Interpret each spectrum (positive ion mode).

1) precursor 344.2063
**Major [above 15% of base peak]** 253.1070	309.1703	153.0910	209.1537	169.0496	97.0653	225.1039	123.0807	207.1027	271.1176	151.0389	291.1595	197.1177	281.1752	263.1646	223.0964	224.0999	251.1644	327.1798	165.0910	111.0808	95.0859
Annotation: Likely formula C17H26O6 ([M+NH4]+, ion C17H30NO6+). Confidence 0.95. RT 526 s.
Fragment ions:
m/z 309.1703 C17H25O5+
m/z 291.1595 C17H23O4+
m/z 281.1752 C16H25O4+
m/z 271.1176 C13H19O6+
m/z 263.1646 C16H23O3+
m/z 251.1644 C15H23O3+
m/z 209.1537 C13H21O2+
m/z 197.1177 C11H17O3+
m/z 169.0496 C8H9O4+
m/z 165.0910 C10H13O2+
m/z 153.0910 C9H13O2+
m/z 151.0389 C8H7O3+
m/z 111.0808 C7H11O+
m/z 97.0653 C6H9O+
m/z 95.0859 C7H11+

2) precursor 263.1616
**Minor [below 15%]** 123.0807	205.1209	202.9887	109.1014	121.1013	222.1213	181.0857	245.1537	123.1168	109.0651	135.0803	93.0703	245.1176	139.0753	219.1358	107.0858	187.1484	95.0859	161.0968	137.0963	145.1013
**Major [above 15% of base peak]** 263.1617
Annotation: Likely formula C14H24O3 ([M+Na]+, ion C14H24NaO3+). Another ion of the same compound would help confirm this. Confidence 0.86. RT 516 s.
Fragment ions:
m/z 263.1617 C14H24NaO3+ (precursor)
m/z 219.1358 C12H20NaO2+
m/z 205.1209 C11H18NaO2+
m/z 187.1484 C14H19+
m/z 161.0968 C11H13O+
m/z 145.1013 C11H13+
m/z 139.0753 C8H11O2+
m/z 135.0803 C9H11O+
m/z 123.1168 C9H15+
m/z 109.1014 C8H13+
m/z 109.0651 C7H9O+
m/z 107.0858 C8H11+
m/z 95.0859 C7H11+
m/z 93.0703 C7H9+

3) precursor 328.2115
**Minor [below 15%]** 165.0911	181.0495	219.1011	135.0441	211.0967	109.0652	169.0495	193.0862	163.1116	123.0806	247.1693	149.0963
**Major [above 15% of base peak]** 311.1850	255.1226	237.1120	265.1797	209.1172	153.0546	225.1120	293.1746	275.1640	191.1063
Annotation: Likely formula C17H26O5 ([M+NH4]+, ion C17H30NO5+). Confidence 0.97. RT 513 s.
Fragment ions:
m/z 293.1746 C17H25O4+
m/z 255.1226 C13H19O5+
m/z 247.1693 C16H23O2+
m/z 225.1120 C12H17O4+
m/z 211.0967 C11H15O4+
m/z 209.1172 C12H17O3+
m/z 169.0495 C8H9O4+
m/z 165.0911 C10H13O2+
m/z 163.1116 C11H15O+
m/z 153.0546 C8H9O3+
m/z 149.0963 C10H13O+
m/z 135.0441 C8H7O2+
m/z 109.0652 C7H9O+

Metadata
Instrument: Q Exactive
Sample metadata: method: positive mode; run type: blank
Title: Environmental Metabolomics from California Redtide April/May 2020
